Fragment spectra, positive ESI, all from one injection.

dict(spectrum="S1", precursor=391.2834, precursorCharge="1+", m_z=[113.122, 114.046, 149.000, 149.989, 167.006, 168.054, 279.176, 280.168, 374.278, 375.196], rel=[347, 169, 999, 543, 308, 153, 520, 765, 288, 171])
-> The ion is C24H39O4+. A better scan would help confirm this. Much of the strong signal is not assigned to this ion. Eluted at 2011 s.

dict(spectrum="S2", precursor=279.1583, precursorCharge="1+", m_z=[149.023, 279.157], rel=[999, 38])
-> C16H23O4+; most likely C16H22O4 as [M+H]+. No structure assigned. Likely class: Benzene and substituted derivatives. Eluted at 1961 s.
Peaks:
  279.157 C16H23O4+ precursor
  149.023 C8H5O3+ loss of C8H18O
Possible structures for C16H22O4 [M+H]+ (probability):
  Dibutyl phthalate, CCCCOC(=O)c1ccccc1C(=O)OCCCC: 27%
  Octyl hydrogen phthalate, CCCCCCCCOC(=O)c1ccccc1C(=O)O: 7%
  Diisobutyl phthalate, CC(C)COC(=O)c1ccccc1C(=O)OCC(C)C: 7%
  other: 59%

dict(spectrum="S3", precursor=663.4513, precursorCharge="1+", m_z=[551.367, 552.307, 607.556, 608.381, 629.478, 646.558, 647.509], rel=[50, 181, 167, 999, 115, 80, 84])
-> The ion is C42H64O4P+. A better scan would help confirm this. Much of the strong signal is not assigned to this ion. Eluted at 1960 s.

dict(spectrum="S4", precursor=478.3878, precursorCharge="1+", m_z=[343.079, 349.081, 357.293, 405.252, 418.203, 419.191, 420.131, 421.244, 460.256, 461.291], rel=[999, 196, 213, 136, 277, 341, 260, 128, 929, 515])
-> Best ion formula, uncertain: C29H52NO4+. Much of the strong signal is not assigned to this ion. Eluted at 2020 s.

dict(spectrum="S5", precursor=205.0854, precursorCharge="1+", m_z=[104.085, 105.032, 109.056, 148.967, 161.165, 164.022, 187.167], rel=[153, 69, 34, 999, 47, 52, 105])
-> The ion is C12H13O3+. A better scan would help confirm this. Much of the strong signal is not assigned to this ion. Eluted at 1922 s.

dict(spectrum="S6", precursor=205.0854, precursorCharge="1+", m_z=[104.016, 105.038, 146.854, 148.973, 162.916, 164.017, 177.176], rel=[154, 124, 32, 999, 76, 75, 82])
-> Best ion formula, uncertain: C12H13O3+. A better scan would help confirm this. Much of the strong signal is not assigned to this ion. Eluted at 1896 s.

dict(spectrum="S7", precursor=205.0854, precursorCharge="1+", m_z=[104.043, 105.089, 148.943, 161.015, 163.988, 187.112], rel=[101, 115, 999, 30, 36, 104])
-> Best ion formula, uncertain: C12H13O3+. A better scan would help confirm this. Much of the strong signal is not assigned to this ion. Eluted at 1962 s.

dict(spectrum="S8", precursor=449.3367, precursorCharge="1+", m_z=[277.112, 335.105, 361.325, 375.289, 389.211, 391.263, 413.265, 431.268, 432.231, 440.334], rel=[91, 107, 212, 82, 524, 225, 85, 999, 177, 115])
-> Best ion formula, uncertain: C26H45N2O4+. A better scan would help confirm this. Much of the strong signal is not assigned to this ion. Eluted at 1973 s.

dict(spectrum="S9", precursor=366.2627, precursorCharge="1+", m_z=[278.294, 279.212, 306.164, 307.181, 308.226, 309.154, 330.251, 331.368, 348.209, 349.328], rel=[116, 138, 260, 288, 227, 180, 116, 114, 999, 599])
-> Best ion formula, uncertain: C21H36NO4+. A better scan would help confirm this. Much of the strong signal is not assigned to this ion. Eluted at 2009 s.

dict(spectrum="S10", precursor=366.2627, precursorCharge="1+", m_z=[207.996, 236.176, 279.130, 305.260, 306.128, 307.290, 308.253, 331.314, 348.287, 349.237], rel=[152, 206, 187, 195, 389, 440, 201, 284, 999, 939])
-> Best ion formula, uncertain: C21H36NO4+. Much of the strong signal is not assigned to this ion. Eluted at 2036 s.

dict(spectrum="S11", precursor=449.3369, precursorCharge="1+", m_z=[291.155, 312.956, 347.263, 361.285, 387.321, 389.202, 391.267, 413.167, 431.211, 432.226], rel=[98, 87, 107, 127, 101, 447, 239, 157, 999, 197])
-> Best ion formula, uncertain: C26H45N2O4+. A better scan would help confirm this. Much of the strong signal is not assigned to this ion. Eluted at 2038 s.

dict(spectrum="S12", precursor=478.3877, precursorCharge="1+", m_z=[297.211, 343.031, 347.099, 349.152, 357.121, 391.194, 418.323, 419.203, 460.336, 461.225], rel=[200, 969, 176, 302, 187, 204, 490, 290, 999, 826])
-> Best ion formula, uncertain: C29H52NO4+. Much of the strong signal is not assigned to this ion. Eluted at 1952 s.

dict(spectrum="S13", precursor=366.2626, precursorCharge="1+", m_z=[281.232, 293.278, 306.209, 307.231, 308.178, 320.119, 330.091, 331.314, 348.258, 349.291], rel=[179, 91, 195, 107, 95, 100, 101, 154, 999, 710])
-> Best ion formula, uncertain: C21H36NO4+. Much of the strong signal is not assigned to this ion. Eluted at 1969 s.

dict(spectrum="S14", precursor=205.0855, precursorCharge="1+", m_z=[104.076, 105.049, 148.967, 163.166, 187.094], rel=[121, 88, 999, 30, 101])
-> Best ion formula, uncertain: C12H13O3+. A better scan would help confirm this. Much of the strong signal is not assigned to this ion. Eluted at 2027 s.

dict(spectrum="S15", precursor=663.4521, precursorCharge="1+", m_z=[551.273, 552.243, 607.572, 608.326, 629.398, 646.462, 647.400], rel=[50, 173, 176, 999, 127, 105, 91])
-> The ion is C42H64O4P+. A better scan would help confirm this. Much of the strong signal is not assigned to this ion. Eluted at 1894 s.

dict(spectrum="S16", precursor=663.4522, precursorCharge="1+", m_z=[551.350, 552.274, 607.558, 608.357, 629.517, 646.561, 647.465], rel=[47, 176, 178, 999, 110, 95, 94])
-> The ion is C42H64O4P+. A better scan would help confirm this. Much of the strong signal is not assigned to this ion. Eluted at 1999 s.

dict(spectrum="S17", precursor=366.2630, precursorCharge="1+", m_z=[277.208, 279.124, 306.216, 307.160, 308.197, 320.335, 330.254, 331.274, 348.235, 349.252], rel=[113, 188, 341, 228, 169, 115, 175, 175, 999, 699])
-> Best ion formula, uncertain: C21H36NO4+. Much of the strong signal is not assigned to this ion. Eluted at 1929 s.

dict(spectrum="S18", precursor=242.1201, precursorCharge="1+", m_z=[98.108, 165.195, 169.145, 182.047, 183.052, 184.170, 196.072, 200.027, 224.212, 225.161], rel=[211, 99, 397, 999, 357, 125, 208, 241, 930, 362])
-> Best ion formula, uncertain: C12H20NO2S+. A better scan would help confirm this. Much of the strong signal is not assigned to this ion. Eluted at 1977 s.

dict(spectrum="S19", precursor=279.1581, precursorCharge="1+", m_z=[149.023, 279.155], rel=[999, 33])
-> C16H23O4+; most likely C16H22O4 as [M+H]+. No structure assigned. Likely class: Benzene and substituted derivatives. Eluted at 2014 s.
Peaks:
  149.023 C8H5O3+ loss of C8H18O
Possible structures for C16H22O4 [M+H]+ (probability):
  Dibutyl phthalate, CCCCOC(=O)c1ccccc1C(=O)OCCCC: 24%
  Octyl hydrogen phthalate, CCCCCCCCOC(=O)c1ccccc1C(=O)O: 7%
  Diisobutyl phthalate, CC(C)COC(=O)c1ccccc1C(=O)OCC(C)C: 6%
  other: 63%

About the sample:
Species: Homo sapiens
Mass spectrometer: LTQ Velos ETD
Study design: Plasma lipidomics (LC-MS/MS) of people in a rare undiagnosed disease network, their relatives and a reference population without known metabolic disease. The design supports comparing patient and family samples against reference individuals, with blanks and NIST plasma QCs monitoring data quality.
Method: LC-MS/MS lipidomics positive mode
Material: blood plasma
Clinical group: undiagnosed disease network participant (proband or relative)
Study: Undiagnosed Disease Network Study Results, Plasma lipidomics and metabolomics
